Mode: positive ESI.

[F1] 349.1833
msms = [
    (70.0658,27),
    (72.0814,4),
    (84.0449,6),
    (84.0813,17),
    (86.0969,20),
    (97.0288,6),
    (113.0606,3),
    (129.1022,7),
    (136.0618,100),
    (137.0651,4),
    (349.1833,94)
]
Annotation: Small ions: 97.0288 C5H5O2+, 86.0969 C5H12N+, 84.0813 C5H10N+, 84.0449 C4H6NO+, 70.0658 C4H8N+. Retention 2.1 min.

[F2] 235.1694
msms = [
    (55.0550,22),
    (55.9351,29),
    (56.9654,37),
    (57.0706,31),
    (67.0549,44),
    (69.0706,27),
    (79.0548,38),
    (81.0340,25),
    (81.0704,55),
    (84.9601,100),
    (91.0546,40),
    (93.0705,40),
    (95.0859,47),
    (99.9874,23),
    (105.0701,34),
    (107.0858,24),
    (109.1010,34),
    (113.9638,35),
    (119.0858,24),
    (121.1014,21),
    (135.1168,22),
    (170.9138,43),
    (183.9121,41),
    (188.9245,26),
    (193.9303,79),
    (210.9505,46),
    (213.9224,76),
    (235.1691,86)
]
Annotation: Small ions: 135.1168 C10H15+, 121.1014 C9H13+, 119.0858 C9H11+, 109.1010 C8H13+, 107.0858 C8H11+, 105.0701 C8H9+, 95.0859 C7H11+, 93.0705 C7H9+, 91.0546 C7H7+, 81.0704 C6H9+, 81.0340 C5H5O+, 79.0548 C6H7+, 69.0706 C5H9+, 67.0549 C5H7+, 57.0706 C4H9+, 55.0550 C4H7+. Retention 2.1 min.

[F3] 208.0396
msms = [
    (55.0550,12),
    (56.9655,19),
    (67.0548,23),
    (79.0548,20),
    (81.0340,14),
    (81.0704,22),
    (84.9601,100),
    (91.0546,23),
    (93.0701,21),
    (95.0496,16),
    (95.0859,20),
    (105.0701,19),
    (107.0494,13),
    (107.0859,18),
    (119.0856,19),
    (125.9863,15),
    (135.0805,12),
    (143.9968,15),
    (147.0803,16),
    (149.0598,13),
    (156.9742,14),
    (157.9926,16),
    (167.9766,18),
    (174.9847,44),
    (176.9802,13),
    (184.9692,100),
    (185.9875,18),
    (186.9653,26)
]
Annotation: Small ions: 67.0548 C5H7+, 55.0550 C4H7+. Retention 2.2 min.

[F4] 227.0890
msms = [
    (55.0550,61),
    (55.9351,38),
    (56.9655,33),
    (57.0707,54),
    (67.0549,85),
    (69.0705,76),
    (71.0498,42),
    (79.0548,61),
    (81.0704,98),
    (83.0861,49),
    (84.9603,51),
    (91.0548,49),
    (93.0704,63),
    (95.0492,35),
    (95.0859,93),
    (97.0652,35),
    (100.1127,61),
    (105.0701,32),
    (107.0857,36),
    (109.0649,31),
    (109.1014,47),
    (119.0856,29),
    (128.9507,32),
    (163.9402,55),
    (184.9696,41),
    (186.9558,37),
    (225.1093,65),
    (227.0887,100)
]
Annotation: Small ions: 97.0652 C6H9O+, 95.0859 C7H11+, 91.0548 C7H7+, 83.0861 C6H11+, 81.0704 C6H9+, 71.0498 C4H7O+, 69.0705 C5H9+, 67.0549 C5H7+, 57.0707 C4H9+, 55.0550 C4H7+. Retention 2.1 min.

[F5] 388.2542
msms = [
    (70.0657,12),
    (72.0812,7),
    (84.0449,4),
    (84.0812,11),
    (86.0968,12),
    (87.0444,4,"C4H7O2+"),
    (89.0601,100,"C4H9O2+ from *CCOCCO"),
    (90.0634,3),
    (129.1019,4),
    (133.0859,56,"C6H13O3+ from *CCOCCOCCO"),
    (134.0890,4),
    (177.1122,22,"C8H17O4+ from *CCOCCOCCOCCO"),
    (184.0733,2),
    (283.1745,3),
    (327.2006,5),
    (371.2273,41,"C16H35O9+ (NH3 lost)"),
    (372.2295,7)
]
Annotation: [M+NH4]+ of C16H34O9, probably Octaethylene glycol, OCCOCCOCCOCCOCCOCCOCCOCCO. Likely class: Organooxygen compounds. Confidence 0.88. Retention 2.1 min.
Chance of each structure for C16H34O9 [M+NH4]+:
Octaethylene glycol, OCCOCCOCCOCCOCCOCCOCCOCCO (0.88)
not listed (0.12)

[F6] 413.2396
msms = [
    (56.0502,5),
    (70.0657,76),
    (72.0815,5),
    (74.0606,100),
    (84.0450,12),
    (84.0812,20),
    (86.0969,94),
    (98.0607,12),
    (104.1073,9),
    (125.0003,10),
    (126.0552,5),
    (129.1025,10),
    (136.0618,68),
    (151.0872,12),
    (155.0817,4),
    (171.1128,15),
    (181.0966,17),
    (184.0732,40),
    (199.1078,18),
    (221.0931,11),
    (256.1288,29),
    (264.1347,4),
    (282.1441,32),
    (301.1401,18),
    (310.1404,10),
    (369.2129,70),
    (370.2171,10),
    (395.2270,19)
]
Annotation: Small ions: 151.0872 C8H11N2O+, 129.1025 C6H13N2O+, 104.1073 C5H14NO+, 98.0607 C5H8NO+, 86.0969 C5H12N+, 84.0812 C5H10N+, 84.0450 C4H6NO+, 74.0606 C3H8NO+, 70.0657 C4H8N+. Tentative formulas, best first: C19H33N4O6+ 0.11. Retention 2.1 min.

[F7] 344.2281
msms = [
    (56.9654,4),
    (57.0342,3),
    (69.0704,5,"C5H9+"),
    (70.0658,36),
    (72.0813,17),
    (79.0546,5,"C6H7+"),
    (81.0705,4),
    (84.0447,10),
    (84.0813,21),
    (84.9600,4),
    (86.0969,22),
    (87.0447,3),
    (89.0601,100,"C4H9O2+"),
    (95.0861,6,"C7H11+"),
    (104.1072,3),
    (110.0715,3),
    (120.0810,3),
    (124.9994,3),
    (129.1020,11),
    (130.0863,3),
    (133.0859,51,"C6H13O3+"),
    (177.1119,17,"C8H17O4+ (C6H17NO4 lost)"),
    (181.8738,3),
    (184.0729,5),
    (239.1484,3),
    (283.1727,4),
    (327.2008,51,"C14H31O8+ (NH3 lost)"),
    (328.2048,10)
]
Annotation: The ion is C14H34NO8+. Likely class: Organooxygen compounds. This scan alone may not settle the call. Confidence 0.95. Retention 2.1 min.

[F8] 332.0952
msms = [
    (55.0549,6,"C4H7+"),
    (57.0706,17,"C4H9+"),
    (60.0452,7,"C2H6NO+"),
    (67.0550,9,"C5H7+"),
    (70.0657,33,"C4H8N+"),
    (72.0814,23,"C4H10N+"),
    (79.0549,6,"C6H7+"),
    (81.0339,6,"C5H5O+"),
    (81.0705,19,"C6H9+"),
    (84.0448,6,"C4H6NO+"),
    (84.0812,24,"C5H10N+"),
    (85.1017,7,"C6H13+"),
    (86.0967,29,"C5H12N+"),
    (93.0703,6,"C7H9+"),
    (95.0859,22,"C7H11+"),
    (104.1076,5,"C5H14NO+"),
    (121.0285,26,"C7H5O2+"),
    (150.0541,6),
    (167.0349,7,"C8H7O4+ (C3H12NNaO5 lost)"),
    (218.8685,7),
    (274.0920,28,"C11H16NO7+ (H3NaO2 lost)"),
    (285.8520,6),
    (296.0742,5),
    (308.9000,6),
    (313.2716,7),
    (314.0840,64,"C11H17NNaO8+ (H2O lost)"),
    (315.0881,7),
    (332.0946,100,"C11H19NNaO9+ (precursor)")
]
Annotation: Tentatively N-acetylneuraminate, CC(=O)NC1C(O)CC(O)(C(=O)O)OC1C(O)C(O)CO or a related isomer (C11H19NO9, [M+Na]+). This scan alone may not settle the call. Confidence 0.55. Retention 2.1 min.
Chance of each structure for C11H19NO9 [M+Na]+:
N-acetylneuraminate, CC(=O)NC1C(O)CC(O)(C(=O)O)OC1C(O)C(O)CO (0.17)
CC(=O)NC(C(O)C(O)CO)C1OC(O)(C(=O)O)CC1O (0.15)
Aceneuramic acid, CC(=O)NC(C(O)CC(=O)C(=O)O)C(O)C(O)C(O)CO (0.05)
CC(=O)NC(O)(CC(=O)C(=O)O)CC(O)C(O)C(O)CO (0.05)
not listed (0.58)

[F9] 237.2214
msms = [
    (55.0550,43,"C4H7+ (C12H22O lost)"),
    (55.9352,62),
    (56.9656,27),
    (57.0706,27,"C4H9+ (C12H20O lost)"),
    (61.0114,25),
    (67.0549,49,"C5H7+ (C11H22O lost)"),
    (69.0705,45,"C5H9+ (C11H20O lost)"),
    (79.0548,43,"C6H7+ (C10H22O lost)"),
    (81.0339,24,"C5H5O+ (C11H24 lost)"),
    (81.0704,73,"C6H9+ (C10H20O lost)"),
    (83.0496,20,"C5H7O+ (C11H22 lost)"),
    (83.0861,39,"C6H11+ (C10H18O lost)"),
    (84.9601,43),
    (89.0602,28),
    (91.0547,44,"C7H7+ (C9H22O lost)"),
    (93.0703,56,"C7H9+ (C9H20O lost)"),
    (95.0493,30,"C6H7O+ (C10H22 lost)"),
    (95.0859,56,"C7H11+ (C9H18O lost)"),
    (105.0704,32,"C8H9+ (C8H20O lost)"),
    (107.0857,28,"C8H11+ (C8H18O lost)"),
    (109.1016,33,"C8H13+ (C8H16O lost)"),
    (121.1015,28,"C9H13+ (C7H16O lost)"),
    (135.1170,24,"C10H15+ (C6H14O lost)"),
    (152.0166,27),
    (183.9118,52),
    (185.9276,24),
    (213.9225,100),
    (237.2213,28,"C16H29O+ (precursor)")
]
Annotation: Ion C16H29O+, likely [M+H]+ of C16H28O; structure open. Confidence 0.73. Retention 2.1 min.

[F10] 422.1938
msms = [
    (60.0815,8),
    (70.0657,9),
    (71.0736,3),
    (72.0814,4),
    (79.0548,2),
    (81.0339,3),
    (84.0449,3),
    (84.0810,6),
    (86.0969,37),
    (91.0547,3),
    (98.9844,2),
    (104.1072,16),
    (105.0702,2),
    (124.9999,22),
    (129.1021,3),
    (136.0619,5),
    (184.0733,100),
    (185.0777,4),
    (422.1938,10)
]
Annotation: Small ions: 104.1072 C5H14NO+, 86.0969 C5H12N+, 84.0810 C5H10N+, 70.0657 C4H8N+, 60.0815 C3H10N+. Retention 2.2 min.

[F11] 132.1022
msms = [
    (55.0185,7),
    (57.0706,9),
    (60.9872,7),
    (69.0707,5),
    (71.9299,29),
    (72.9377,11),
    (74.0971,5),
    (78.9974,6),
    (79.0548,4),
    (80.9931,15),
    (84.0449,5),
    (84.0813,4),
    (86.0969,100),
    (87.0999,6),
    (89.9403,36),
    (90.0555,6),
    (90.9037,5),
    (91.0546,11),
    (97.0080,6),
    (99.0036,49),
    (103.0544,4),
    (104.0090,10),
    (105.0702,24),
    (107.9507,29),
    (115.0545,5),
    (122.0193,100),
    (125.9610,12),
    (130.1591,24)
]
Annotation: Ion C6H14NO2+, likely [M+H]+ of C6H13NO2; structure open. Much of the strong signal is not assigned to this ion. Retention 2.1 min.

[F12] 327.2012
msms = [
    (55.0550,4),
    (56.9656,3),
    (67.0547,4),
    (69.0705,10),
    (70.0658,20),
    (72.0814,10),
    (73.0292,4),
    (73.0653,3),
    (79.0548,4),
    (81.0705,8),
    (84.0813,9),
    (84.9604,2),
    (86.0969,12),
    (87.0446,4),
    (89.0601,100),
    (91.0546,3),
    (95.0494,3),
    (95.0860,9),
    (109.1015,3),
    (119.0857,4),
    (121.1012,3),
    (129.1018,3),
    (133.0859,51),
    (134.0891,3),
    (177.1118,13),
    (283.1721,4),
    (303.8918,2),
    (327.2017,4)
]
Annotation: Small ions: 95.0860 C7H11+, 89.0601 C4H9O2+, 86.0969 C5H12N+, 84.0813 C5H10N+, 81.0705 C6H9+, 72.0814 C4H10N+, 70.0658 C4H8N+, 69.0705 C5H9+. Retention 2.1 min.

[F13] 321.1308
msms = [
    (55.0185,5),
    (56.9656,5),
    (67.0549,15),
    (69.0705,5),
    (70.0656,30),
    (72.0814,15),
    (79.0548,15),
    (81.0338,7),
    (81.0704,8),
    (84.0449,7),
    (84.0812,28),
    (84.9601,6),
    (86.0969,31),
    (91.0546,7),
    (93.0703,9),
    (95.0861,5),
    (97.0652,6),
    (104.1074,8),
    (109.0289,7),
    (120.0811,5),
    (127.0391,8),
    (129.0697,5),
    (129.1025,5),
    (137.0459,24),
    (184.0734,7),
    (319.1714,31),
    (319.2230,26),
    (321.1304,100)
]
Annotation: Small ions: 129.1025 C6H13N2O+, 129.0697 C10H9+, 120.0811 C8H10N+, 109.0289 C6H5O2+, 104.1074 C5H14NO+, 97.0652 C6H9O+, 95.0861 C7H11+, 93.0703 C7H9+, 91.0546 C7H7+, 86.0969 C5H12N+, 84.0812 C5H10N+, 84.0449 C4H6NO+, 81.0704 C6H9+, 81.0338 C5H5O+, 79.0548 C6H7+, 72.0814 C4H10N+, 70.0656 C4H8N+, 69.0705 C5H9+, 67.0549 C5H7+, 55.0185 C3H3O+. Retention 2.2 min.

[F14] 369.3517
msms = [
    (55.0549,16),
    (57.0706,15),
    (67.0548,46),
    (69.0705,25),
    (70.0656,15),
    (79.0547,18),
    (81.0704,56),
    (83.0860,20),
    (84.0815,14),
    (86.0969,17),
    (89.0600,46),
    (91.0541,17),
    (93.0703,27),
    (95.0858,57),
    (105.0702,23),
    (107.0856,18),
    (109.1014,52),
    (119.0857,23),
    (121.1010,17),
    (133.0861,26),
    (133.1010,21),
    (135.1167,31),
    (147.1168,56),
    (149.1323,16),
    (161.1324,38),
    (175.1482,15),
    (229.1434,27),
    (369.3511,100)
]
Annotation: Small ions: 161.1324 C12H17+, 149.1323 C11H17+, 147.1168 C11H15+, 135.1167 C10H15+, 133.1010 C10H13+, 121.1010 C9H13+, 119.0857 C9H11+, 109.1014 C8H13+, 107.0856 C8H11+, 105.0702 C8H9+, 95.0858 C7H11+, 93.0703 C7H9+, 91.0541 C7H7+, 89.0600 C4H9O2+, 86.0969 C5H12N+, 84.0815 C5H10N+, 83.0860 C6H11+, 81.0704 C6H9+, 79.0547 C6H7+, 70.0656 C4H8N+, 69.0705 C5H9+, 67.0548 C5H7+, 57.0706 C4H9+, 55.0549 C4H7+. Retention 2.2 min.

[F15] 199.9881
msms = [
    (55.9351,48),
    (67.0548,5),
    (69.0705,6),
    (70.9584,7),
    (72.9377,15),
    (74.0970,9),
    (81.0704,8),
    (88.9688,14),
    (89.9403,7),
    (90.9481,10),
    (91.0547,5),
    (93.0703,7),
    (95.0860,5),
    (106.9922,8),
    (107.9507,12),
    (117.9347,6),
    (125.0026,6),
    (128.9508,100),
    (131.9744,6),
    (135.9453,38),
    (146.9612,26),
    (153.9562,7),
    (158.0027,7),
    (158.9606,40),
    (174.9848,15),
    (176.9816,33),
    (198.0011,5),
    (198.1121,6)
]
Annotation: Reads as inorganic or metal-containing ion. Confidence 0.80. Retention 2.1 min.

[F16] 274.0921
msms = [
    (55.0550,15,"C4H7+"),
    (57.0706,8,"C4H9+"),
    (58.0658,58,"C3H8N+"),
    (60.0451,25,"C2H6NO+"),
    (67.0549,22,"C5H7+"),
    (79.0546,14,"C6H7+ (C5H9NO7 lost)"),
    (81.0339,14,"C5H5O+ (C6H11NO6 lost)"),
    (81.0704,32,"C6H9+ (C5H7NO7 lost)"),
    (84.0812,14,"C5H10N+ (C6H6O7 lost)"),
    (84.9600,37),
    (85.0288,8,"C4H5O2+ (C7H11NO5 lost)"),
    (86.0968,20,"C5H12N+ (C6H4O7 lost)"),
    (90.0554,47,"C3H8NO2+ (C8H8O5 lost)"),
    (95.0858,18,"C7H11+ (C4H5NO7 lost)"),
    (97.0288,8,"C5H5O2+ (C6H11NO5 lost)"),
    (97.0650,21,"C6H9O+ (C5H7NO6 lost)"),
    (121.0285,100,"C7H5O2+ (C4H11NO5 lost)"),
    (122.0316,8),
    (122.0602,8,"C7H8NO+ (C4H8O6 lost)"),
    (123.0440,14,"C7H7O2+ (C4H9NO5 lost)"),
    (132.0768,79),
    (151.0387,20,"C8H7O3+ (C3H9NO4 lost)"),
    (167.0337,45,"C8H7O4+ (C3H9NO3 lost)"),
    (179.0339,15,"C9H7O4+ (C2H9NO3 lost)"),
    (196.0606,9,"C9H10NO4+ (C2H6O3 lost)"),
    (197.0450,33,"C9H9O5+ (C2H7NO2 lost)"),
    (272.1850,43),
    (274.0923,50,"C11H16NO7+ (precursor)")
]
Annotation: Tentatively 5-N-Acetyl-2-deoxy-2,3-didehydro-neuraminic acid, CC(=O)NC1C(O)C=C(C(=O)O)OC1C(O)C(O)CO (C11H17NO8, [M+H-H2O]+). Confidence 0.51. Retention 2.1 min.
Chance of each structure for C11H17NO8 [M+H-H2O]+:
5-N-Acetyl-2-deoxy-2,3-didehydro-neuraminic acid, CC(=O)NC1C(O)C=C(C(=O)O)OC1C(O)C(O)CO (0.51)
N-acetyl-2,7-anhydro-alpha-neuraminic acid, CC(=O)NC1C(O)CC2(C(=O)O)OC(C(O)CO)C1O2 (0.04)
CC(=O)NC1C2CC(O)(OC1C(O)C(O)CO)C(=O)O2 (0.04)
not listed (0.41)

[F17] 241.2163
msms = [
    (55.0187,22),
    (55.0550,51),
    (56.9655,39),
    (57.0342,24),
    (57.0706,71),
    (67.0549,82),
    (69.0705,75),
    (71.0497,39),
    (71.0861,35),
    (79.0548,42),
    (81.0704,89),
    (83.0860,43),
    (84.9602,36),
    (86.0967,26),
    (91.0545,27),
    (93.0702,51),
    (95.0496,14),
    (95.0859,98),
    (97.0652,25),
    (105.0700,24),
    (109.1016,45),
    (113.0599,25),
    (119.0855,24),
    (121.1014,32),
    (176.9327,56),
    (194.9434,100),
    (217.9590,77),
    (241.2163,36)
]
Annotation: Small ions: 113.0599 C6H9O2+, 109.1016 C8H13+, 97.0652 C6H9O+, 95.0859 C7H11+, 83.0860 C6H11+, 81.0704 C6H9+, 71.0861 C5H11+, 71.0497 C4H7O+, 69.0705 C5H9+, 67.0549 C5H7+, 57.0706 C4H9+, 57.0342 C3H5O+, 55.0550 C4H7+, 55.0187 C3H3O+. Retention 2.1 min.

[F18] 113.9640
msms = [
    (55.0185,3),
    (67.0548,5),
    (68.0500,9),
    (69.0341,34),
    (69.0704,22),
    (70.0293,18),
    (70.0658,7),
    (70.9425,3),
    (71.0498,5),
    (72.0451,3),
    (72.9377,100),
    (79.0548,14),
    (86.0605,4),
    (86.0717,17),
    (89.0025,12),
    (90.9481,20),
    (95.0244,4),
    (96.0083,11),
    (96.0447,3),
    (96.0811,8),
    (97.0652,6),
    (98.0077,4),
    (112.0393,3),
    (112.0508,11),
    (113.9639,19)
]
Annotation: Reads as iron adduct ion (FeC2H4NO+). This scan alone may not settle the call. Confidence 0.95. Retention 2.1 min.

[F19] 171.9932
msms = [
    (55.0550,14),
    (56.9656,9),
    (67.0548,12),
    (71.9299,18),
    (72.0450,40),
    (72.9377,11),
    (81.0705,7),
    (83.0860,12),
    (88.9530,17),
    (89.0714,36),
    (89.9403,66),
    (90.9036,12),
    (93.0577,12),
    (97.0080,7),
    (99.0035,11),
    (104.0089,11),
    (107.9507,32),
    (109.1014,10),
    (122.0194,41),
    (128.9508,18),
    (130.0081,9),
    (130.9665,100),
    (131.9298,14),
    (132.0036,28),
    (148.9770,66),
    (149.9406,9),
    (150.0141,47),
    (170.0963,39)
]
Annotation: Reads as inorganic or metal-containing ion. This scan alone may not settle the call. Confidence 0.78. Retention 2.1 min.

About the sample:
Source: Mus musculus
MS platform: Q Exactive
Sample metadata: extract: methanol-water (1:1); material: heart slices; latitude and longitude as deposited: 35.19 N, 97.44 W; method: C8 column, positive mode, Q Exactive
Data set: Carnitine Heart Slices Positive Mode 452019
